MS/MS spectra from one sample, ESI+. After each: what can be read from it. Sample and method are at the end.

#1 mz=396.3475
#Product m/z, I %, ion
57.0703, 7, C4H9+
81.0698, 14, C6H9+
93.0699, 10, C7H9+
95.0857, 9, C7H11+
100.1121, 65, C6H14N+
105.0696, 15, C8H9+
146.1176, 100, C7H16NO2+
196.1243, 7, 
247.9808, 7, 
249.8506, 12, 
251.8466, 11, 
Which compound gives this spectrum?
Likely formula C24H45NO3 ([M+H]+, ion C24H46NO3+). (p = 0.82). tR 5.1 min.
Structure candidates for C24H45NO3 [M+H]+, most likely first: CCCCCCCCCCCCCCC=CC(=O)NC(CCCCC)C(=O)O (in silico) 13%; something else 87%

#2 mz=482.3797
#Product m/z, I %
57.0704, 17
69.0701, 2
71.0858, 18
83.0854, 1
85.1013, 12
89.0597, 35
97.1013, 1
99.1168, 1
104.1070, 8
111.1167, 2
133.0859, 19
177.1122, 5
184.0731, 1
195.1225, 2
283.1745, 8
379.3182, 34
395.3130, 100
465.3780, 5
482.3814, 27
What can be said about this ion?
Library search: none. Formula: undetermined. Fragments with one fitting formula: 133.0859 C6H13O3+, 104.1070 C5H14NO+, 89.0597 C4H9O2+, 85.1013 C6H13+, 71.0858 C5H11+. Commonly read as 133.0859 (polyethylene glycol unit), 89.0597 (polyethylene glycol unit), though other structures fit. tR 7.0 min.

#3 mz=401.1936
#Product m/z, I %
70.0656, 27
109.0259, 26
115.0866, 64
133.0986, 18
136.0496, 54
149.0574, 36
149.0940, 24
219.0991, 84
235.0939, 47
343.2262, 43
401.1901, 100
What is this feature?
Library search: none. Formula: undetermined. Fragments with one fitting formula: 115.0866 C5H11N2O+, 70.0656 C4H8N+. Commonly read as 70.0656 (proline immonium), though other structures fit. tR 5.7 min.

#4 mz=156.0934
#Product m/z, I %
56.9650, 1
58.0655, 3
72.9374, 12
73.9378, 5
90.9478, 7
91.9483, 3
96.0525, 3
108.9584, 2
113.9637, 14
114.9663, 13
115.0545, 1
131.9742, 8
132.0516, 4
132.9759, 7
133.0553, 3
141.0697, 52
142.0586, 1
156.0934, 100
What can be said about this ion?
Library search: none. Formula: undetermined. Fragments with one fitting formula: 141.0697 C11H9+. tR 5.6 min.

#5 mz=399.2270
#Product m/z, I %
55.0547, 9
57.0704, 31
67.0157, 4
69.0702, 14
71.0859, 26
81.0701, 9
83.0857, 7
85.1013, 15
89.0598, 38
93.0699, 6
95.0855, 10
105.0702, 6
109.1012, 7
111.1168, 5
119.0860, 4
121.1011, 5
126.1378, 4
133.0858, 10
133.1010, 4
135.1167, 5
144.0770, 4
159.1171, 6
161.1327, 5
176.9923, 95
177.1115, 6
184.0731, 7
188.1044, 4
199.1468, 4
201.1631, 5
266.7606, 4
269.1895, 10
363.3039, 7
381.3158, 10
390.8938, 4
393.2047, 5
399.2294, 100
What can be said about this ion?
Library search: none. Formula: undetermined. Fragments with one fitting formula: 161.1327 C12H17+, 159.1171 C12H15+, 135.1167 C10H15+, 133.0858 C6H13O3+, 121.1011 C9H13+, 111.1168 C8H15+, 109.1012 C8H13+, 105.0702 C8H9+, 95.0855 C7H11+, 93.0699 C7H9+, 89.0598 C4H9O2+, 85.1013 C6H13+, 83.0857 C6H11+, 81.0701 C6H9+, 71.0859 C5H11+, 69.0702 C5H9+, 55.0547 C4H7+. Commonly read as 89.0598 (polyethylene glycol unit), though other structures fit. tR 7.0 min.

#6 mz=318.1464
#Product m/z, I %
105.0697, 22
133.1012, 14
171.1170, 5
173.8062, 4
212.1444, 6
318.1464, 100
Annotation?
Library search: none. Tentative formulas, best first: C14H25NO5P+ (71% of fragment height). Fragments with one fitting formula: 171.1170 C13H15+, 133.1012 C10H13+, 105.0697 C8H9+. tR 6.0 min.

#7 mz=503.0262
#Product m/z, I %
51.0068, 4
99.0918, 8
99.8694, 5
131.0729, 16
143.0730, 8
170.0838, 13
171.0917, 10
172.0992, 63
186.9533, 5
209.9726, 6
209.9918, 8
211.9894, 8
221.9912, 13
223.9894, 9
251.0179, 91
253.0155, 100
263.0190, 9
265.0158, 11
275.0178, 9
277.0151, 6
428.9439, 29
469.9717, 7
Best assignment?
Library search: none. Formula: undetermined. Fragments with one fitting formula: 171.0917 C11H11N2+, 99.0918 C5H11N2+. tR 5.1 min.

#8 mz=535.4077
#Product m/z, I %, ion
83.0858, 3, 
86.0965, 4, C5H12N+
95.0855, 2, 
97.1011, 3, 
113.8760, 2, 
129.1321, 2, 
132.1023, 6, C6H14NO2+
142.9967, 2, 
154.0839, 100, C6H13NNaO2+
346.9108, 2, 
404.3137, 11, C23H43NNaO3+
421.0411, 2, 
508.6663, 2, 
535.4077, 26, C29H56N2NaO5+ (precursor)
Identity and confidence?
Best ion formula, uncertain: C29H56N2NaO5+. Likely class: Carboxylic acids and derivatives. (p = 0.58). tR 4.9 min.

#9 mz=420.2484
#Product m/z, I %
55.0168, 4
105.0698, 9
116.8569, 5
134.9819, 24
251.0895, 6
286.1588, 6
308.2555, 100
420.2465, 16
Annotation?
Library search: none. Tentative formulas, best first: C18H40NNaO6P+ (75% of fragment height). If right, neutral C18H40NO6P, [M+Na]+. Under C18H40NNaO6P+: peaks explained: 308.2555 C17H35NNaO2+, 134.9819 CH5NaO4P+, 105.0698 C8H9+. tR 5.4 min.

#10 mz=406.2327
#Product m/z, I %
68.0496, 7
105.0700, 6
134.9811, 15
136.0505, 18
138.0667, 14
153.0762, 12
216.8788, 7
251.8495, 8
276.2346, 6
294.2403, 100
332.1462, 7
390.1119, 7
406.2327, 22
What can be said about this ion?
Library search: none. Formula: undetermined. Fragments with one fitting formula: 153.0762 C5H13O5+, 105.0700 C8H9+, 68.0496 C4H6N+. tR 5.1 min.

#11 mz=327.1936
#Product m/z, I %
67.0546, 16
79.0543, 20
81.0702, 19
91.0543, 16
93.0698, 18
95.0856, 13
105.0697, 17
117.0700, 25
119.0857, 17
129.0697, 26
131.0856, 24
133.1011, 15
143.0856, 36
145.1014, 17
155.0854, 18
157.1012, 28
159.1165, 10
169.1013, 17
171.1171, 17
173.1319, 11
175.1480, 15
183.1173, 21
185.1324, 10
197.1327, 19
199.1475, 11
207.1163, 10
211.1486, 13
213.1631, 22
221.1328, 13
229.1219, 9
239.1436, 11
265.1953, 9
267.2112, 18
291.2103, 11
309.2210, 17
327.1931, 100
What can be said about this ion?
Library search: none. Formula: undetermined. Fragments with one fitting formula: 171.1171 C13H15+, 159.1165 C12H15+, 157.1012 C12H13+, 155.0854 C12H11+, 145.1014 C11H13+, 143.0856 C11H11+, 133.1011 C10H13+, 131.0856 C10H11+, 129.0697 C10H9+, 119.0857 C9H11+, 117.0700 C9H9+, 105.0697 C8H9+, 95.0856 C7H11+, 93.0698 C7H9+, 91.0543 C7H7+, 81.0702 C6H9+, 79.0543 C6H7+, 67.0546 C5H7+. Commonly read as 91.0543 (benzyl or tropylium), though other structures fit. tR 5.7 min.

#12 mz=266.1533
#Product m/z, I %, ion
105.0699, 96, C8H9+
119.0120, 3, 
162.0911, 22, C10H12NO+
174.0914, 19, C11H12NO+ (loss of C7H8)
208.1192, 3, 
238.1659, 3, 
251.1384, 6, 
266.1537, 100, C18H20NO+ (precursor)
Identity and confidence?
Best ion formula, uncertain: C18H20NO+. (p = 0.50). tR 5.5 min.

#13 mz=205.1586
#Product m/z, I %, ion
58.0657, 6, 
71.0495, 8, C4H7O+
72.9373, 8, 
79.0545, 9, C6H7+
81.0699, 8, C6H9+
90.9477, 7, 
91.0543, 13, C7H7+
93.0700, 9, C7H9+
95.0853, 8, C7H11+
105.0699, 16, C8H9+
107.0856, 11, C8H11+ (loss of C6H10O)
109.0645, 6, C7H9O+ (loss of C7H12)
113.9635, 100, 
117.0696, 16, C9H9+ (loss of C5H12O)
119.0853, 15, C9H11+ (loss of C5H10O)
121.0647, 10, C8H9O+ (loss of C6H12)
121.1011, 13, C9H13+ (loss of C5H8O)
131.0853, 18, C10H11+ (loss of C4H10O)
131.9742, 54, 
133.1015, 6, C10H13+ (loss of C4H8O)
135.0802, 6, C9H11O+ (loss of C5H10)
135.1169, 7, C10H15+ (loss of C4H6O)
143.0859, 8, C11H11+ (loss of C3H10O)
145.1010, 54, C11H13+ (loss of C3H8O)
147.1168, 9, C11H15+ (loss of C3H6O)
149.0958, 8, C10H13O+ (loss of C4H8)
154.9899, 12, 
159.0806, 8, 
159.1169, 21, C12H15+ (loss of C2H6O)
161.1325, 12, C12H17+ (loss of C2H4O)
163.1107, 8, C11H15O+ (loss of C3H6)
163.1483, 9, C12H19+ (loss of C2H2O)
169.1005, 8, 
187.1118, 15, 
187.1481, 11, C14H19+ (loss of H2O)
205.1590, 55, C14H21O+ (precursor)
What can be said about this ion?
Composition C14H21O+; not identified further. (p = 0.99). tR 5.3 min.
Structure candidates for C14H20O [M+H]+, most likely first: 2-Benzylidene-1-heptanol, CCCCCC(=Cc1ccccc1)CO 12%; something else 88%

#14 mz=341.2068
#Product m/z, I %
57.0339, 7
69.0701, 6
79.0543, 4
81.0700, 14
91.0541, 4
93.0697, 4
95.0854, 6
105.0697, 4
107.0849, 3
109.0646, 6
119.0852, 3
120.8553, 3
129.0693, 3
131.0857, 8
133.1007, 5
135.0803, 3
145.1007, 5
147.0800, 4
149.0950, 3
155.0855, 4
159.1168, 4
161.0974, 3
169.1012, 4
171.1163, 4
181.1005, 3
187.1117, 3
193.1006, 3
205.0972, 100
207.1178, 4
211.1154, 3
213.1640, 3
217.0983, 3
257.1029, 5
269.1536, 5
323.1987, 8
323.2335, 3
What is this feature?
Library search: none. Formula: undetermined. Fragments with one fitting formula: 131.0857 C10H11+, 109.0646 C7H9O+, 95.0854 C7H11+, 81.0700 C6H9+, 69.0701 C5H9+, 57.0339 C3H5O+. tR 5.5 min.

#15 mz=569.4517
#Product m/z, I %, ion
55.0548, 2, 
57.0703, 3, 
60.0449, 2, 
67.0544, 2, 
69.0701, 6, C5H9+
71.0860, 2, 
81.0700, 6, C6H9+
83.0857, 5, C6H11+
91.0545, 1, 
95.0856, 8, C7H11+
97.1012, 6, C7H13+
99.0805, 1, 
100.1120, 66, C6H14N+
107.0853, 4, 
109.1012, 3, 
128.1069, 18, C7H14NO+
135.1162, 7, C10H15+
137.1318, 3, 
146.1175, 100, C7H16NO2+
149.1324, 3, 
149.9901, 1, 
156.1019, 5, C8H14NO2+
167.8083, 1, 
174.1124, 8, C8H16NO3+
251.2366, 2, 
335.0532, 1, 
337.1622, 1, 
379.3690, 1, 
515.5827, 2, 
569.4520, 3, C32H61N2O6+ (precursor)
Identity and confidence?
Best ion formula, uncertain: C32H61N2O6+. (p = 0.76). tR 6.5 min.

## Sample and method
Source given for the study: environmental samples
Mass spectrometer: Q Exactive
Sample: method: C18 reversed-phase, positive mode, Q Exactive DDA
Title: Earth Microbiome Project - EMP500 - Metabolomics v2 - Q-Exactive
